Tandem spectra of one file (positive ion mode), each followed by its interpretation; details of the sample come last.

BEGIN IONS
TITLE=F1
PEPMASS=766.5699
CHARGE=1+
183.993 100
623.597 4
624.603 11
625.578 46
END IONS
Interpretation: Tentative composition C44H81NO7P+. Elutes at 3180 s.

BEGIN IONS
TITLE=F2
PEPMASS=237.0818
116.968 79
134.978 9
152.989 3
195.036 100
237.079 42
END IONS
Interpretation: Probably not a sample metabolite as such: calcium adduct ion, CaC8H21O3S+. Confidence 0.93. Elutes at 3206 s.

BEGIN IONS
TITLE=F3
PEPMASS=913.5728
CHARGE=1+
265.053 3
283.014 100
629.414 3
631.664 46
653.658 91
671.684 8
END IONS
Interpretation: Likely the lipid PI 38:2 (C47H87O13P, [M+Na]+). Confidence 0.75. Elutes at 3231 s.

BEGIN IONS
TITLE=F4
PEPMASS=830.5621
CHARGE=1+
91.054 3
93.069 2
95.085 5 C7H11+
105.070 3
109.101 3
119.085 3
131.085 3
133.101 2
146.982 100 C2H5NaO4P+
184.073 13
339.289 5 C21H39O3+
441.237 2
489.236 3
515.253 5 C27H41NaO6P+
625.518 15
647.500 37
END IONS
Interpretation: Ion C46H82NNaO8P+, likely [M+Na]+ of C46H82NO8P; structure open. Class: Glycerophospholipids. Confidence 0.74. Elutes at 3199 s.

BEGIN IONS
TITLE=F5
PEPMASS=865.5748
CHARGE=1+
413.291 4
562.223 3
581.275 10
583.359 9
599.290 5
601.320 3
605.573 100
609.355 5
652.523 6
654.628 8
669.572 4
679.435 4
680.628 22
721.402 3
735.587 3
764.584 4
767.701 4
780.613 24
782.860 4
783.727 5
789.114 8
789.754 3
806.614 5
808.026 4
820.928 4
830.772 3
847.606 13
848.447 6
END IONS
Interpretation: Tentative composition C45H86O13P+. This ion alone may not settle the call. Elutes at 3178 s.

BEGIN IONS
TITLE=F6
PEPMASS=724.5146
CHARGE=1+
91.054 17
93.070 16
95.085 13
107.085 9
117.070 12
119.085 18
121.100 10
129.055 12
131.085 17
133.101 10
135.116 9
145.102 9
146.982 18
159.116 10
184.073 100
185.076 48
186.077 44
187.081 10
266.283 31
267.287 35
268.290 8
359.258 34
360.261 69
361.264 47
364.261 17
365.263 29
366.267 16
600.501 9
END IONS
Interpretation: Tentative composition C41H73NO7P+. Class: Glycerophospholipids. The selected precursor is its M+2 isotope peak. Confidence 0.87. Elutes at 3198 s.

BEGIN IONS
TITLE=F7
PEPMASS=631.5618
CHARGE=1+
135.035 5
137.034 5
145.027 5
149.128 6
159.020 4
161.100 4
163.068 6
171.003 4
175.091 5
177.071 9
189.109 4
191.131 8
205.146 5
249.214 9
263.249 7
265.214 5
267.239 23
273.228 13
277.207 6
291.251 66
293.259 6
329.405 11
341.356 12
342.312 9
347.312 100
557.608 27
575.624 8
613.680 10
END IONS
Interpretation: Tentative composition C41H75O4+. This scan alone may not settle the call. Elutes at 3209 s.

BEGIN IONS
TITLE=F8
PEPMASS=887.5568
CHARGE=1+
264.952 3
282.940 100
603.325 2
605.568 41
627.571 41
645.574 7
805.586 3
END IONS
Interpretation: Tentative composition C45H85NaO13P+. This scan alone may not settle the call. Some main peaks are unassigned, so the spectrum may be mixed. Elutes at 3171 s.

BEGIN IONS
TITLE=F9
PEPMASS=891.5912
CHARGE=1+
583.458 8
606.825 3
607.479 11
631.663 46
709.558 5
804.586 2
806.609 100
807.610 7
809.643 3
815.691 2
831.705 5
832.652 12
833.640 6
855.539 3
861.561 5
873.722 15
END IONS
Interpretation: Tentative composition C47H88O13P+. This ion alone may not settle the call. Elutes at 3227 s.

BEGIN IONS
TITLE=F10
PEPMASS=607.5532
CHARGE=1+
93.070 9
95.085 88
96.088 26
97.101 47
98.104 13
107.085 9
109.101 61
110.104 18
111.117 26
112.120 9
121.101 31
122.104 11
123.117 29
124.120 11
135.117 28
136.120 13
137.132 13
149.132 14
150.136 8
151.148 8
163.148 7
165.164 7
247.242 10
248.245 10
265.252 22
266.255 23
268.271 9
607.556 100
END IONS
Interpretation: By mass alone: 165.164 C12H21+, 163.148 C12H19+, 151.148 C11H19+, 149.132 C11H17+, 137.132 C10H17+, 135.117 C10H15+, 123.117 C9H15+, 121.101 C9H13+, 111.117 C8H15+, 109.101 C8H13+, 107.085 C8H11+, 97.101 C7H13+, 95.085 C7H11+, 93.070 C7H9+. Tentative formulas, best first: C41H71N2O+ (67% of fragment height). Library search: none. Elutes at 3171 s.

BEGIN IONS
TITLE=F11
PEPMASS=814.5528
110.021 2
120.966 12
146.982 24
184.073 69 C5H15NO4P+
185.077 3
207.998 100
209.002 14
210.002 8
280.271 3
306.006 4
605.553 3
606.550 12
607.556 19
609.519 5 C34H74O6P+
628.536 9
629.547 19 C41H73O4+ (C3H8NO6P lost)
630.493 15
631.500 29
672.502 3
673.506 5
715.566 9
716.472 11
727.521 3
754.484 29
755.492 48
814.556 8 C44H81NO10P+ (precursor)
END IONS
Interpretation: Tentative composition C44H81NO10P+. This scan alone may not settle the call. Confidence 0.66. Elutes at 3235 s.

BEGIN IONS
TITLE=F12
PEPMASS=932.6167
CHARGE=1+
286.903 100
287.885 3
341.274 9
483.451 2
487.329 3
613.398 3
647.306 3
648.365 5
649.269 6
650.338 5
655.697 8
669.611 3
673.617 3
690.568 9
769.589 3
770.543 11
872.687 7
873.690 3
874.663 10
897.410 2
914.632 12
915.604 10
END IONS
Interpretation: Tentative composition C49H91NO13P+. Some main peaks are unassigned, so the spectrum may be mixed. Elutes at 3167 s.

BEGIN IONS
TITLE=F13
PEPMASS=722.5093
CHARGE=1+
183.983 11
184.991 2
266.247 2
359.272 32 C27H35+
362.262 2
364.237 100
581.513 2
597.522 4
598.535 5
704.535 13
END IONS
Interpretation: Likely the lipid PE 36:4 (C41H74NO8P, [M+H-H2O]+). Confidence 0.72. Elutes at 3190 s.

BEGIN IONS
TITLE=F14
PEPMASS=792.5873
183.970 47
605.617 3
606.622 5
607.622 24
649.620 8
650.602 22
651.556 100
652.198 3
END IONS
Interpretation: Tentative composition C46H83NO7P+. This scan alone may not settle the call. Elutes at 3214 s.

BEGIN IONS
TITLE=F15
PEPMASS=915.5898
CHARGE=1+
297.333 3
341.406 3
371.297 11
469.364 13 C24H54O6P+
655.637 100 C45H83O2+
897.707 2
END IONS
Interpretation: Ion C49H88O13P+, likely [M+H]+ of C49H87O13P; structure open. This scan alone may not settle the call. Confidence 0.92. Elutes at 3175 s.

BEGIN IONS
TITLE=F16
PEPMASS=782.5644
183.976 100
598.541 10 C36H72NO5+ (C8H9O3P lost)
599.538 6 C40H71O3+ (C4H10NO5P lost)
721.526 6
722.519 66
723.509 36
END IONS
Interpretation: Likely the lipid PC 36:4 (C44H80NO8P, [M+H]+). Confidence 0.84. Elutes at 3220 s.

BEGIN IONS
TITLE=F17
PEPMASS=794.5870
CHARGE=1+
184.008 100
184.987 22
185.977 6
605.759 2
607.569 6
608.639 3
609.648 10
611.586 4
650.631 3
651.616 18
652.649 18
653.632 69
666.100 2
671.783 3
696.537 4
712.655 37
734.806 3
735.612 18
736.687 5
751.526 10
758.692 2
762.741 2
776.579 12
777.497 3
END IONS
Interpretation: Tentative composition C42H85NO10P+. Elutes at 3211 s.

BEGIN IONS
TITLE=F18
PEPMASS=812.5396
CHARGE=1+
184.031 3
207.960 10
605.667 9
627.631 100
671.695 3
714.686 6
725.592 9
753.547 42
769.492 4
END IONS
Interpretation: Tentative composition C44H79NO10P+. Some main peaks are unassigned, so the spectrum may be mixed. Elutes at 3233 s.

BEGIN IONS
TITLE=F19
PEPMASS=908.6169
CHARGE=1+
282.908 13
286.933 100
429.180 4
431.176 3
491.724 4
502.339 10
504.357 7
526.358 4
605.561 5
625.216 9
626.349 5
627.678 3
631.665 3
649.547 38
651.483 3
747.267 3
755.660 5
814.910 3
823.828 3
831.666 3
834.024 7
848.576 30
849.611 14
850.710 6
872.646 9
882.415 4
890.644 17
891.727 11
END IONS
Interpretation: Tentative composition C47H91NO13P+. Elutes at 3212 s.

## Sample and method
Organism: Homo sapiens
MS platform: LTQ Orbitrap Velos
Material: Calu-3 2B4 cells
Time: 7 hours
Method: lipidomics, positive mode
Treatment: MERS-CoV expressing RFP infection
Dataset: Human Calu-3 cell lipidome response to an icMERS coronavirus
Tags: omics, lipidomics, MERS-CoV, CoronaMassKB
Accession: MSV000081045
